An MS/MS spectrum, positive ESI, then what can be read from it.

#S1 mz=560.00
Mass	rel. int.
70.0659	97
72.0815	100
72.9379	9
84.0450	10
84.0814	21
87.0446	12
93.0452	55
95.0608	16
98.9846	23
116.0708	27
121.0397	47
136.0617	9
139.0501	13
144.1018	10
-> Likely inorganic or metal-containing ion. This scan alone may not settle the call. Eluted at 2.0 min.

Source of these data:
Acquired on: Q Exactive
Sample: material: sewage sludge
Title: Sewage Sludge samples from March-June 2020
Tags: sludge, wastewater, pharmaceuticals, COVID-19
